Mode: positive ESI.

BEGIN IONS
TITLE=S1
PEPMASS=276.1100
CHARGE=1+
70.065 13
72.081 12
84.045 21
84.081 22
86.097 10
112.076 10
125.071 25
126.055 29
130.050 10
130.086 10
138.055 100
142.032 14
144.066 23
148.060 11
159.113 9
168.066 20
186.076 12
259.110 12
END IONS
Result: Best ion formula, uncertain: C11H18NO7+. RT 23 s.
Structure candidates for C11H19NO8 [M+H-H2O]+, most likely first: 0.17 N-Acetylmuramic Acid, CC(=O)NC1C(O)OC(CO)C(O)C1OC(C)C(=O)O | 0.83 something else
Peak formulas, by exact mass: 186.076 C8H12NO4+ (loss of C3H6O3) | 168.066 C8H10NO3+ | 148.060 C5H10NO4+ | 144.066 C6H10NO3+ | 138.055 C7H8NO2+ | 130.086 C6H12NO2+ | 130.050 C5H8NO3+ | 126.055 C6H8NO2+ | 112.076 C6H10NO+ | 86.097 C5H12N+ | 84.081 C5H10N+ | 84.045 C4H6NO+ | 72.081 C4H10N+ | 70.065 C4H8N+

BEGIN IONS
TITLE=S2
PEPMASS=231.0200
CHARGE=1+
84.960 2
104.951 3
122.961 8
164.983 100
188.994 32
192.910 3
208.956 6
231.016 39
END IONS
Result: Reads as inorganic or metal-containing ion. RT 11 s.

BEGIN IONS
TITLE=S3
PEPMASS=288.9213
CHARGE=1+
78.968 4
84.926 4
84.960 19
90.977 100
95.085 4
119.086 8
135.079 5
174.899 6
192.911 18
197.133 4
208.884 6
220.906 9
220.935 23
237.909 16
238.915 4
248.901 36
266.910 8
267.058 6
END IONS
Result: Reads as inorganic or metal-containing ion. RT 8 s.

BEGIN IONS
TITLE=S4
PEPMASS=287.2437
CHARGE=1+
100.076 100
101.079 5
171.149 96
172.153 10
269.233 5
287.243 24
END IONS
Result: [M+H]+ of C14H30N4O2, probably N1,N12-Diacetylspermine, CC(=O)NCCCNCCCCNCCCNC(C)=O. Likely class: Carboximidic acids and derivatives. RT 16 s.
Structure candidates for C14H30N4O2 [M+H]+, most likely first: 0.73 N1,N12-Diacetylspermine, CC(=O)NCCCNCCCCNCCCNC(C)=O | 0.27 something else
Peak formulas, by exact mass: 287.243 C14H31N4O2+ (precursor) | 269.233 C14H29N4O+ (loss of H2O) | 171.149 C9H19N2O+ (*CCCCNCCCNC(C)=O) | 100.076 C5H10NO+ (*CCCNC(C)=O)

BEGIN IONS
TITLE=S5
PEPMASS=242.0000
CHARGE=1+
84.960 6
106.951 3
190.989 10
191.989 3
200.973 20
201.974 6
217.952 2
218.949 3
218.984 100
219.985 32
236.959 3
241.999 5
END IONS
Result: Reads as inorganic or metal-containing ion. RT 15 s.

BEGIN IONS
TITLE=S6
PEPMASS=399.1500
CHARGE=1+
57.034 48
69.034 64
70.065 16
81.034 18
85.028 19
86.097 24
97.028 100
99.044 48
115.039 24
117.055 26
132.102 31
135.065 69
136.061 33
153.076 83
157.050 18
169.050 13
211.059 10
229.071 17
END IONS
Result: Fragments with one fitting formula: 117.055 C5H9O3+, 115.039 C5H7O3+, 86.097 C5H12N+, 85.028 C4H5O2+, 81.034 C5H5O+, 70.065 C4H8N+, 69.034 C4H5O+, 57.034 C3H5O+. Tentative formulas, best first: C16H23N4O8+ 0.12. RT 24 s.

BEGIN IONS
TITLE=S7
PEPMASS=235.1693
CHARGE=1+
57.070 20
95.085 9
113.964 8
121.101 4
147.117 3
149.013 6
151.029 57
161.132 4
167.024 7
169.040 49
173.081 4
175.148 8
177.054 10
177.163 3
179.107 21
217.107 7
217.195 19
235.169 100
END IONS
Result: Ion C15H23O2+, likely [M+H]+ of C15H22O2; structure open. RT 7 s.

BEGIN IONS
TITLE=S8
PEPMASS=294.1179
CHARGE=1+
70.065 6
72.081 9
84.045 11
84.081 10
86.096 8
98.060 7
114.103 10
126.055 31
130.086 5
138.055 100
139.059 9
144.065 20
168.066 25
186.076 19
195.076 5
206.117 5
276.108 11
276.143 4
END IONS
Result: Tentatively N-Acetylmuramic Acid, CC(=O)NC1C(O)OC(CO)C(O)C1OC(C)C(=O)O (C11H19NO8, [M+H]+). Likely class: Organooxygen compounds. RT 24 s.
Structure candidates for C11H19NO8 [M+H]+, most likely first: 0.67 N-Acetylmuramic Acid, CC(=O)NC1C(O)OC(CO)C(O)C1OC(C)C(=O)O | 0.33 something else
Peak formulas, by exact mass: 276.108 C11H18NO7+ (loss of H2O) | 186.076 C8H12NO4+ | 168.066 C8H10NO3+ | 144.065 C6H10NO3+ | 138.055 C7H8NO2+ | 130.086 C6H12NO2+ | 126.055 C6H8NO2+ | 98.060 C5H8NO+ | 86.096 C5H12N+ | 84.081 C5H10N+ | 84.045 C4H6NO+ | 72.081 C4H10N+ | 70.065 C4H8N+

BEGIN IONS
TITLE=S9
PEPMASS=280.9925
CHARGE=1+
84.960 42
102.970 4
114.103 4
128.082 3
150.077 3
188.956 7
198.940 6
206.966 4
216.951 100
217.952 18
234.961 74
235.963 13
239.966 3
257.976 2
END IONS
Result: Reads as inorganic or metal-containing ion. RT 18 s.

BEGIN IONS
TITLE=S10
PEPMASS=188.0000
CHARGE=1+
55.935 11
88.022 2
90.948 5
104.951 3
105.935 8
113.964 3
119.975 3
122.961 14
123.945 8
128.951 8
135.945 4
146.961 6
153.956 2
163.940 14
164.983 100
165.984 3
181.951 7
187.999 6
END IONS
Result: Reads as inorganic or metal-containing ion. RT 7 s.

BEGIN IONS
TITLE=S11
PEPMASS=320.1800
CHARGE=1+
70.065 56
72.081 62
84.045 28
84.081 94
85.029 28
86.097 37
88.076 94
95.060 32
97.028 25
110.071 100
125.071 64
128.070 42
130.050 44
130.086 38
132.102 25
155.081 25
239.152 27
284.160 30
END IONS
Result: Mass differences fit 2 H2O to 284.160. Tentative formulas, best first: C13H26N3O6+ 0.55. If right, neutral C13H25N3O6, [M+H]+. Under C13H26N3O6+: fragments: 284.160 C13H22N3O4+, 155.081 C7H11N2O2+, 132.102 C6H14NO2+, 130.086 C6H12NO2+, 130.050 C5H8NO3+, 128.070 C6H10NO2+, 125.071 C6H9N2O+, 110.071 C5H8N3+, 97.028 C5H5O2+, 95.060 C5H7N2+, 88.076 C4H10NO+, 86.097 C5H12N+, 85.029 C4H5O2+, 84.081 C5H10N+, 84.045 C4H6NO+, 72.081 C4H10N+, 70.065 C4H8N+. RT 21 s.

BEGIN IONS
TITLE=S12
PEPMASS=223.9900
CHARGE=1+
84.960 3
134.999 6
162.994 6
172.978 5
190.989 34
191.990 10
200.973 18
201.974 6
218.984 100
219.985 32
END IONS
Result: Reads as metal adduct ion. RT 14 s.

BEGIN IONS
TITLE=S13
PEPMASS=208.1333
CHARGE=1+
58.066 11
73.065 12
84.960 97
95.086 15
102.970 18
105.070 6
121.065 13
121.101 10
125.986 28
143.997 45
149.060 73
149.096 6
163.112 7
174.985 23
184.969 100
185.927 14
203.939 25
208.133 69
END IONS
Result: Best ion formula, uncertain: C12H18NO2+. The call may need more than this one scan. Some main peaks are unassigned, so the spectrum may be mixed. RT 8 s.

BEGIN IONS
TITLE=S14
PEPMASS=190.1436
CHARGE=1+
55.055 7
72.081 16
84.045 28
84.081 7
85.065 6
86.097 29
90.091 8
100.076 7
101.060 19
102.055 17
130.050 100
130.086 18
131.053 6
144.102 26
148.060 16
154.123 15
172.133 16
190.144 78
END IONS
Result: Ion C9H20NO3+, likely [M+H]+ of C9H19NO3; structure open. RT 25 s.
Peak formulas, by exact mass: 190.144 C9H20NO3+ (precursor) | 172.133 C9H18NO2+ (loss of H2O) | 154.123 C9H16NO+ (loss of 2 H2O) | 144.102 C7H14NO2+ (loss of C2H6O) | 130.086 C6H12NO2+ (loss of C3H8O) | 102.055 C4H8NO2+ (loss of C5H12O) | 101.060 C5H9O2+ (loss of C4H11NO) | 100.076 C5H10NO+ (loss of C4H10O2) | 90.091 C4H12NO+ | 86.097 C5H12N+ | 85.065 C5H9O+ | 84.081 C5H10N+ | 84.045 C4H6NO+ | 72.081 C4H10N+ | 55.055 C4H7+

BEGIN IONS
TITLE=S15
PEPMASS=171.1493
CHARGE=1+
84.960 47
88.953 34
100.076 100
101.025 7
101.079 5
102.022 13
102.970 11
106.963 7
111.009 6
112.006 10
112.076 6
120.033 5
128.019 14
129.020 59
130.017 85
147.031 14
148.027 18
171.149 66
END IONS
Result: Best ion formula, uncertain: C9H19N2O+. A better scan would help confirm this. Some main peaks are unassigned, so the spectrum may be mixed. RT 15 s.

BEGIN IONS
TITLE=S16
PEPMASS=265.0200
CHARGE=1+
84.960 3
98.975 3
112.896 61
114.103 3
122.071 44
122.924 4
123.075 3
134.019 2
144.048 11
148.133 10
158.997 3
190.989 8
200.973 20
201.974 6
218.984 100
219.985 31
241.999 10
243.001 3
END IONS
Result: Reads as inorganic or metal-containing ion. A better scan would help confirm this. RT 16 s.

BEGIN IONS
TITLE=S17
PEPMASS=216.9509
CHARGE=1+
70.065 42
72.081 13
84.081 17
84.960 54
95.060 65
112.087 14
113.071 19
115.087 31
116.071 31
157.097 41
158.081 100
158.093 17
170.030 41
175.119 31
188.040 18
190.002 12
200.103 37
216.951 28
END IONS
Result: No confident match or formula. RT 15 s.

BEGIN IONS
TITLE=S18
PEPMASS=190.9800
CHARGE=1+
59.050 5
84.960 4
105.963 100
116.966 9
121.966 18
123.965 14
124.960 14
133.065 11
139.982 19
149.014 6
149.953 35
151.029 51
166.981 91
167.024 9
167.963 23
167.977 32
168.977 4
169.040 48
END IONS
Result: Reads as inorganic or metal-containing ion. RT 7 s.

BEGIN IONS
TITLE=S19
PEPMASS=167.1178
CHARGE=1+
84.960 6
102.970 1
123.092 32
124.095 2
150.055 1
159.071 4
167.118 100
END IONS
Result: Best ion formula, uncertain: C9H15N2O+. RT 22 s.
Peak formulas, by exact mass: 167.118 C9H15N2O+ (precursor) | 123.092 C7H11N2+ (loss of C2H4O)

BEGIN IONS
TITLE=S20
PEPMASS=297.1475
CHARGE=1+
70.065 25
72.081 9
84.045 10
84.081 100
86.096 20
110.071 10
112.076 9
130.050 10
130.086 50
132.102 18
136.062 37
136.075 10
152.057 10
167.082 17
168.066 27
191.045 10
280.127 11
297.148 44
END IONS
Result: Fragments with one fitting formula: 86.096 C5H12N+, 84.081 C5H10N+, 84.045 C4H6NO+, 72.081 C4H10N+, 70.065 C4H8N+. RT 22 s.

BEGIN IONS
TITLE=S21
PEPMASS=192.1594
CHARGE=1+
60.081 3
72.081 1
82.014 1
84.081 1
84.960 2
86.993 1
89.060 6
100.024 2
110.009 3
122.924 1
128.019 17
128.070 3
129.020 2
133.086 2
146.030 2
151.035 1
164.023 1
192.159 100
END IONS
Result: Best ion formula, uncertain: C9H22NO3+. RT 17 s.

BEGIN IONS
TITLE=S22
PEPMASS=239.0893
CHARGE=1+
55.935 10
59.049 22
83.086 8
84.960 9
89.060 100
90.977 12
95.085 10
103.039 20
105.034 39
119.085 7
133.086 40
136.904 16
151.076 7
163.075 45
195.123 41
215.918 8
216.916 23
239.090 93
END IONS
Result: Best ion formula, uncertain: C10H16NaO5+. Another ion of the same compound would help confirm this. RT 9 s.
Peak formulas, by exact mass: 239.090 C10H16NaO5+ (precursor) | 163.075 C10H11O2+ (loss of H5NaO3) | 151.076 C9H11O2+ (loss of CH5NaO3) | 133.086 C6H13O3+ | 119.085 C9H11+ | 105.034 C7H5O+ | 103.039 C4H7O3+ | 95.085 C7H11+ | 89.060 C4H9O2+ | 83.086 C6H11+ | 59.049 C3H7O+

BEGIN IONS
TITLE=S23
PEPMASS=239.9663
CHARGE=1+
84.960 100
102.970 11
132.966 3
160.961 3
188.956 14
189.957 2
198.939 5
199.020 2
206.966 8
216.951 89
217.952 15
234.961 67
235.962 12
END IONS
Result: Reads as inorganic or metal-containing ion. RT 18 s.

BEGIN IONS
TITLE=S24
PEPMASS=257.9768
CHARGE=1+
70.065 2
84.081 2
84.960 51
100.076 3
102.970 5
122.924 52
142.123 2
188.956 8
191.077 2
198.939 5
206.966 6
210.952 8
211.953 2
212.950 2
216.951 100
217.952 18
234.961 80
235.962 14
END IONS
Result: Reads as inorganic or metal-containing ion. RT 15 s.

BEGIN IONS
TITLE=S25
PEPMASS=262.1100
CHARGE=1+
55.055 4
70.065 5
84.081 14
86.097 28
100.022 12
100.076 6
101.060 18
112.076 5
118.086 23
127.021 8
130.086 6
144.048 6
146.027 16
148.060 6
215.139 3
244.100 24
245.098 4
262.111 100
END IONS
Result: Best ion formula, uncertain: C11H20NO4S+. A better scan would help confirm this. RT 25 s.
Peak formulas, by exact mass: 262.111 C11H20NO4S+ (precursor) | 244.100 C11H18NO3S+ (loss of H2O) | 148.060 C5H10NO4+ | 146.027 C5H8NO2S+ | 144.048 C6H10NOS+ | 130.086 C6H12NO2+ | 127.021 C6H7OS+ | 118.086 C5H12NO2+ | 112.076 C6H10NO+ | 101.060 C5H9O2+ | 100.076 C5H10NO+ | 100.022 C4H6NS+ | 86.097 C5H12N+ | 84.081 C5H10N+ | 70.065 C4H8N+ | 55.055 C4H7+

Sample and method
Species: Rattus norvegicus
MS platform: Q Exactive
Material: feces
Study: ONR RatStudy
Tags: Sleep Deprivation
Accession: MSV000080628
